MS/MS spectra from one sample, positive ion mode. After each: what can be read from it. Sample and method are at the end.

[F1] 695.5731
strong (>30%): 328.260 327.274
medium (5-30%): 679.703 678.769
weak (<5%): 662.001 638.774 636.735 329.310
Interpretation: The ion is C47H76NaO2+. A better scan would help confirm this. Some main peaks are unassigned, so the spectrum may be mixed. Elutes at 4353 s.

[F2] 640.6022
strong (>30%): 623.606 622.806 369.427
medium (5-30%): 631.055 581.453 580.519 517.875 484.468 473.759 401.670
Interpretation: Ion formula probably C43H78NO2+. A better scan would help confirm this. Elutes at 4362 s.

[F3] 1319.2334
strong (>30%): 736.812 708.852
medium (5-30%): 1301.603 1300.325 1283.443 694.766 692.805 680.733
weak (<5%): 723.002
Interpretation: The ion is C90H160NO4+. Another ion of the same compound would help confirm this. Some main peaks are unassigned, so the spectrum may be mixed. Elutes at 4405 s.

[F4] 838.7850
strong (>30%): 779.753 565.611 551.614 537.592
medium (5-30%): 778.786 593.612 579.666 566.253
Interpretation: Ion formula probably C52H104NO6+. Elutes at 4315 s.

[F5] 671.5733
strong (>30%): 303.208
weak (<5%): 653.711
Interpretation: A weak lead: CE 18:2, C45H76O2, [M+Na]+. A better scan would help confirm this. Elutes at 4372 s.

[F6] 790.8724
strong (>30%): 790.874 [C54H112NO+ (precursor)]
medium (5-30%): 534.598 [C37H76N+]
weak (<5%): 773.869 772.865 [C54H110N+ (loss of H2O)] 562.629 [C39H80N+] 538.593 [C36H76NO+] 535.601 520.583 [C36H74N+] 506.566 [C35H72N+] 184.074
Interpretation: [M+H]+ of C54H111NO; a weak lead is N,N-dioctadecyloctadecan-1-amine oxide, CCCCCCCCCCCCCCCCCC[N+]([O-])(CCCCCCCCCCCCCCCCCC)CCCCCCCCCCCCCCCCCC or something close to it. Elutes at 4379 s.
Possible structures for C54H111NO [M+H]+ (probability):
  N,N-dioctadecyloctadecan-1-amine oxide, CCCCCCCCCCCCCCCCCC[N+]([O-])(CCCCCCCCCCCCCCCCCC)CCCCCCCCCCCCCCCCCC 0.60
  something else 0.40

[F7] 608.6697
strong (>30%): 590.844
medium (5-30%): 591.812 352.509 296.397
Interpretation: Ion formula probably C41H86NO+. A better scan would help confirm this. Elutes at 4401 s.

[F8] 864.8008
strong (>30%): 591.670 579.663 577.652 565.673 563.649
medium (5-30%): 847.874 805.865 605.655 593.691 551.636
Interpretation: Ion formula probably C54H106NO6+. Elutes at 4314 s.

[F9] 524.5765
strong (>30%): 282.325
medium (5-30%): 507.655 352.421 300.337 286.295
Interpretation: The ion is C35H74NO+. A better scan would help confirm this. Elutes at 4327 s.

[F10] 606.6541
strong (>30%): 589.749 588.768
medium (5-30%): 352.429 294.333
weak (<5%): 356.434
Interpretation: Likely inorganic or metal-containing ion. A better scan would help confirm this. Elutes at 4341 s.

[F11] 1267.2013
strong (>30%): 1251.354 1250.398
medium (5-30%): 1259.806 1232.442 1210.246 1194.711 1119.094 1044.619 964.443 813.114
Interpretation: Ion formula probably C86H156NO4+. Another ion of the same compound would help confirm this. Some main peaks are unassigned, so the spectrum may be mixed. Elutes at 4418 s.

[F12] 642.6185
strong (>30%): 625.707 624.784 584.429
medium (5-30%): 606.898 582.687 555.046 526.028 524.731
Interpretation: Ion formula probably C43H80NO2+. Elutes at 4412 s.

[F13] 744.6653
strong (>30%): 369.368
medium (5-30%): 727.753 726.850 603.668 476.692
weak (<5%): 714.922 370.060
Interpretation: Ion formula probably C51H86NO2+. Some main peaks are unassigned, so the spectrum may be mixed. Elutes at 4396 s.

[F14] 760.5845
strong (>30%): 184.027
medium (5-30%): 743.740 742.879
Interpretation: Ion formula probably C42H83NO8P+. A better scan would help confirm this. Elutes at 4429 s.

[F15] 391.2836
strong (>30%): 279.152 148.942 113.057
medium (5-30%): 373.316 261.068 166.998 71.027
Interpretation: Ion formula probably C24H39O4+. A better scan would help confirm this. Some main peaks are unassigned, so the spectrum may be mixed. Elutes at 4386 s.

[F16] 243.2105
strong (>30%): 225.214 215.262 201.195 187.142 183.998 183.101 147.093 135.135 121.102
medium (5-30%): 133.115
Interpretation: The ion is C18H27+. A better scan would help confirm this. Some main peaks are unassigned, so the spectrum may be mixed. Elutes at 4421 s.

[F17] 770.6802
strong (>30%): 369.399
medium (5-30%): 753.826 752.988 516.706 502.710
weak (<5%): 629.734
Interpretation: Ion formula probably C53H88NO2+. A better scan would help confirm this. Elutes at 4404 s.

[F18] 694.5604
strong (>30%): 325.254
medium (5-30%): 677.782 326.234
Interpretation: Ion formula probably C47H74NaO2+. The selected precursor is its M+1 isotope peak. Elutes at 4306 s.

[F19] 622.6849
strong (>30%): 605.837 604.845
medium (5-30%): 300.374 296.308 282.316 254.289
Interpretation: Ion formula probably C42H88NO+. A better scan would help confirm this. Elutes at 4426 s.

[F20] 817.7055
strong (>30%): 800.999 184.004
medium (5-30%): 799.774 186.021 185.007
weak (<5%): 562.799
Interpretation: Ion formula probably C47H96N2O6P+. The selected precursor is its M+2 isotope peak. Elutes at 4427 s.

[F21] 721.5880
strong (>30%): 353.245 [C22H34NaO2+]
medium (5-30%): 721.589 [C49H78NaO2+ (precursor)] 369.351 [C27H45+] 184.073 161.132 [C12H17+] 149.132 [C11H17+] 147.117 [C11H15+] 135.117 [C10H15+] 109.101 [C8H13+] 95.085 [C7H11+]
Interpretation: A weak lead: CE 22:5, C49H78O2, [M+Na]+. Elutes at 4351 s.

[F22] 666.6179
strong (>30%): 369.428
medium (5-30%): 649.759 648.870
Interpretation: Ion formula probably C45H80NO2+. A better scan would help confirm this. Elutes at 4364 s.

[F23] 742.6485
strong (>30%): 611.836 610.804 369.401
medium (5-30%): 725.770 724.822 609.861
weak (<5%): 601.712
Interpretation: Ion formula probably C51H84NO2+. A better scan would help confirm this. Some main peaks are unassigned, so the spectrum may be mixed. Elutes at 4357 s.

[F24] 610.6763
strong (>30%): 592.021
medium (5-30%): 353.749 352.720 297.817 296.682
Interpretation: Ion formula probably C41H86NO+. The selected precursor is its M+2 isotope peak. Elutes at 4416 s.

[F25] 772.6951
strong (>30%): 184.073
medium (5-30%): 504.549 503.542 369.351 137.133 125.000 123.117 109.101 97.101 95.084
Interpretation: Fragments with one fitting formula: 137.133 C10H17+, 123.117 C9H15+, 109.101 C8H13+, 97.101 C7H13+. Formula: undetermined. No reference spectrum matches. Elutes at 4430 s.

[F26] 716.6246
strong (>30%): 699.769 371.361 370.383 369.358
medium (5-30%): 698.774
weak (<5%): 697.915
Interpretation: The ion is C49H80NO2+. The selected precursor is its M+2 isotope peak. Elutes at 4319 s.

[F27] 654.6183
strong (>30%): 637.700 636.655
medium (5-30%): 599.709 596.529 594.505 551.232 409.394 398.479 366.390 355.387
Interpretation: Ion formula probably C44H80NO2+. A better scan would help confirm this. Elutes at 4388 s.

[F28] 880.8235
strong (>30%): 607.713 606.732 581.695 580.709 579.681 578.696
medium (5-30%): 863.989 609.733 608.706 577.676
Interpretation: Ion formula probably C55H108NO6+. The selected precursor is its M+2 isotope peak. Elutes at 4336 s.

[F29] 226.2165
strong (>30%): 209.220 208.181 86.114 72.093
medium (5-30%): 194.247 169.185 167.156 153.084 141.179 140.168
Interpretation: Ion formula probably C14H28NO+. A better scan would help confirm this. Some main peaks are unassigned, so the spectrum may be mixed. Elutes at 4428 s.

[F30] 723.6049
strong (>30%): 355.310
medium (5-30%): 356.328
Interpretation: Ion formula probably C49H80NaO2+. A better scan would help confirm this. Some main peaks are unassigned, so the spectrum may be mixed. Elutes at 4390 s.

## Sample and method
Sample origin: Homo sapiens
Instrument: LTQ Orbitrap Velos
Run details: treatment: icMERS-CoV infection; method: lipidomics LC-MS/MS, positive mode, HSS T3, LTQ Orbitrap Velos; material: primary lung fibroblasts; time: 0 h
Title: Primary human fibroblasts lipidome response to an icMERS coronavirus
